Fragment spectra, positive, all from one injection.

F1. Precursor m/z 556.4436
66.9002|0.06,89.0598|1.00 C4H9O2+,133.0861|0.95 C6H13O3+,177.1124|0.47 C8H17O4+,
248.8880|0.07,371.2280|0.54 C16H35O9+
Annotation: Likely Octaethylene glycol monododecyl ether, CCCCCCCCCCCCOCCOCCOCCOCCOCCOCCOCCOCCO or a close isomer (C28H58O9, [M+NH4]+).
Ranked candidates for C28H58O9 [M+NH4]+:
- 0.75 Octaethylene glycol monododecyl ether, CCCCCCCCCCCCOCCOCCOCCOCCOCCOCCOCCOCCO
- 0.25 other

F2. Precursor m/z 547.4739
67.0545|0.09 C5H7+,69.0700|0.17 C5H9+,81.0700|0.23 C6H9+,83.0854|0.14 C6H11+,
90.9493|0.03,93.0704|0.08 C7H9+,95.0857|0.19 C7H11+,97.1013|0.17 C7H13+,
109.1013|0.09 C8H13+,111.1171|0.08 C8H15+,115.0293|0.04,121.1014|0.21 C9H13+,
123.9727|0.03,133.1178|0.04,135.1167|0.07 C10H15+,137.1324|0.05 C10H17+,
149.1330|0.06 C11H17+,219.2113|0.06 C16H27+,237.2220|0.19 C16H29O+,341.4084|0.04,
547.4726|1.00 C35H63O4+ (precursor)
Annotation: Tentative composition C35H63O4+.

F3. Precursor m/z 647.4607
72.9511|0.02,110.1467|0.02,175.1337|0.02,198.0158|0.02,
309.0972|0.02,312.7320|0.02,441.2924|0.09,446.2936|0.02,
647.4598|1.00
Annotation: Tentatively Irgafos 168, CC(C)(C)c1ccc(OP(Oc2ccc(C(C)(C)C)cc2C(C)(C)C)Oc2ccc(C(C)(C)C)cc2C(C)(C)C)c(C(C)(C)C)c1 (C42H63O3P, [M+H]+).

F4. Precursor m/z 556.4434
89.0598|0.86 C4H9O2+,133.0861|1.00 C6H13O3+,145.1774|0.07,177.1123|0.37 C8H17O4+,
371.2298|0.53 C16H35O9+,432.1877|0.07,489.5565|0.07
Annotation: Likely Octaethylene glycol monododecyl ether, CCCCCCCCCCCCOCCOCCOCCOCCOCCOCCOCCOCCO or a close isomer (C28H58O9, [M+NH4]+). Likely class: Organooxygen compounds.
Ranked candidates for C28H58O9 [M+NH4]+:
- 0.75 Octaethylene glycol monododecyl ether, CCCCCCCCCCCCOCCOCCOCCOCCOCCOCCOCCOCCO
- 0.25 other

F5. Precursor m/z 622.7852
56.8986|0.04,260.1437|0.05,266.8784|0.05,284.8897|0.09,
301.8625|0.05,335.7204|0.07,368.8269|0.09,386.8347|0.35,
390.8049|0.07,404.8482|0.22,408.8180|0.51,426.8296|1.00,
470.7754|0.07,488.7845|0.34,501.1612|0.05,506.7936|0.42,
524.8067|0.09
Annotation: Likely inorganic or metal-containing ion.

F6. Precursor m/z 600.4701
62.9693|0.06,74.0877|0.06,76.9851|0.06,89.0597|0.81 C4H9O2+,
125.8986|0.08,133.0859|1.00 C6H13O3+,177.1122|0.41 C8H17O4+,202.2155|0.06,
284.8867|0.11,371.2239|0.08,386.8376|0.34,404.8484|0.86,
415.2527|0.40 C18H39O10+,511.9552|0.07,571.3887|0.08
Annotation: Likely Polidocanol, CCCCCCCCCCCCOCCOCCOCCOCCOCCOCCOCCOCCOCCO or a close isomer (C30H62O10, [M+NH4]+). Likely class: Organooxygen compounds.
Ranked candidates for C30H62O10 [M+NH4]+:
- 0.87 Polidocanol, CCCCCCCCCCCCOCCOCCOCCOCCOCCOCCOCCOCCOCCO
- 0.13 other

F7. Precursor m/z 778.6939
59.0496|0.09 C3H7O+,71.9274|0.08,116.1435|1.00,165.8715|0.11,
245.7634|0.10,348.1333|0.09,390.3153|0.09 C28H40N+,445.6794|0.10,
507.4391|0.69 C32H59O4+,542.2203|0.10
Annotation: Tentative composition C48H92NO6+. Likely class: Glycerolipids.

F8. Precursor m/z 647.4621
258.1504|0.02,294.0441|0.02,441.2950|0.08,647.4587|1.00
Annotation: Tentative composition C42H64O3P+. This scan alone may not settle the call.

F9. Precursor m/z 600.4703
69.9431|0.05,89.0599|0.80 C4H9O2+,133.0861|0.74 C6H13O3+,139.1261|0.05,
164.9317|0.06,177.1123|0.26 C8H17O4+,281.8650|0.06,284.8882|0.27,
368.8286|0.07,386.8370|0.37,399.0461|0.06,404.8485|1.00,
415.2538|0.35 C18H39O10+
Annotation: Likely Polidocanol, CCCCCCCCCCCCOCCOCCOCCOCCOCCOCCOCCOCCOCCO or a close isomer (C30H62O10, [M+NH4]+).
Ranked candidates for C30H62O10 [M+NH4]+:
- 0.88 Polidocanol, CCCCCCCCCCCCOCCOCCOCCOCCOCCOCCOCCOCCOCCO
- 0.12 other

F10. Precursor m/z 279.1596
57.0703|0.05 C4H9+,149.0235|1.00 C8H5O3+
Annotation: C16H23O4+; most likely C16H22O4 as [M+H]+. No structure assigned. Likely class: Benzene and substituted derivatives.
Ranked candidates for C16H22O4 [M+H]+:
- 0.47 Dibutyl phthalate, CCCCOC(=O)c1ccccc1C(=O)OCCCC
- 0.10 Octyl hydrogen phthalate, CCCCCCCCOC(=O)c1ccccc1C(=O)O
- 0.07 Diisobutyl phthalate, CC(C)COC(=O)c1ccccc1C(=O)OCC(C)C
- 0.06 Butyl isobutyl phthalate, CCCCOC(=O)c1ccccc1C(=O)OCC(C)C
- 0.30 other

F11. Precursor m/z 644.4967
56.9052|0.07,59.0496|0.08 C3H7O+,89.0597|1.00 C4H9O2+,133.0860|0.87 C6H13O3+,
177.1123|0.44 C8H17O4+,195.0979|0.08,307.8143|0.10,459.2739|0.14
Annotation: C32H70NO11+; most likely C32H66O11 as [M+NH4]+. No structure assigned. Likely class: Organooxygen compounds.
Ranked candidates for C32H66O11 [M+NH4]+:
- 0.37 CCCCCCCCCCCCOCCOCCOCCOCCOCCOCCOCCOCCOCCOCCO
- 0.06 CC(C)CC(C)CC(CC(C)C)OCCOCCOCCOCCOCCOCCOCCOCCOCCOCCO
- 0.04 CCCCCCCCCCC(C)OCCOCCOCCOCCOCCOCCOCCOCCOCCOCCO (in silico)
- 0.53 other

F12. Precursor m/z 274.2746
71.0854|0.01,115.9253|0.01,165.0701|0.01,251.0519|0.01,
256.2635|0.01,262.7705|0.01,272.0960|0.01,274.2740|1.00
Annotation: Ion formula C16H36NO2+; adduct and structure open.

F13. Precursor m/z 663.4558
59.0494|0.06 C3H7O+,61.9983|0.03,88.0698|0.03,132.1739|0.04,
297.9158|0.05,439.2011|0.12,495.2664|0.88 C30H40O4P+,551.3284|1.00 C34H48O4P+,
607.3931|0.38 C38H56O4P+ loss of C4H8,663.4611|0.04 C42H64O4P+ (precursor)
Annotation: [M+H]+ of C42H63O4P, probably Tris(2,4-di-tert-butylphenyl)phosphate, CC(C)(C)c1ccc(OP(=O)(Oc2ccc(C(C)(C)C)cc2C(C)(C)C)Oc2ccc(C(C)(C)C)cc2C(C)(C)C)c(C(C)(C)C)c1. Likely class: Organic phosphoric acids and derivatives.
Ranked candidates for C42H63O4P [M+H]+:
- 0.80 Tris(2,4-di-tert-butylphenyl)phosphate, CC(C)(C)c1ccc(OP(=O)(Oc2ccc(C(C)(C)C)cc2C(C)(C)C)Oc2ccc(C(C)(C)C)cc2C(C)(C)C)c(C(C)(C)C)c1
- 0.04 tris(3,5-ditert-butylphenyl) phosphate, CC(C)(C)c1cc(OP(=O)(Oc2cc(C(C)(C)C)cc(C(C)(C)C)c2)Oc2cc(C(C)(C)C)cc(C(C)(C)C)c2)cc(C(C)(C)C)c1
- 0.16 other

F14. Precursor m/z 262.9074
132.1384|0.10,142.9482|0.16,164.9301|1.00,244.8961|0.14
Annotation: Likely inorganic or metal-containing ion.

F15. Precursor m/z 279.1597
57.0703|0.04 C4H9+,149.0236|1.00 C8H5O3+
Annotation: C16H23O4+; most likely C16H22O4 as [M+H]+. No structure assigned. Likely class: Benzene and substituted derivatives.
Ranked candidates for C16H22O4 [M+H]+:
- 0.48 Dibutyl phthalate, CCCCOC(=O)c1ccccc1C(=O)OCCCC
- 0.10 Octyl hydrogen phthalate, CCCCCCCCOC(=O)c1ccccc1C(=O)O
- 0.06 Diisobutyl phthalate, CC(C)COC(=O)c1ccccc1C(=O)OCC(C)C
- 0.06 Butyl isobutyl phthalate, CCCCOC(=O)c1ccccc1C(=O)OCC(C)C
- 0.30 other

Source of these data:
Organism: Homo sapiens
MS platform: Thermo Q Exactive Orbitrap
This injection: genotype: wild type control; extract: butanol-methanol 1:1; material: prostate cancer cells; strain: 22Rv1; condition: 22rv1_CTL; chromatography: Reversed phase; Acquity CSH C18 (100 x 2.1mm, 1.7um)
Project: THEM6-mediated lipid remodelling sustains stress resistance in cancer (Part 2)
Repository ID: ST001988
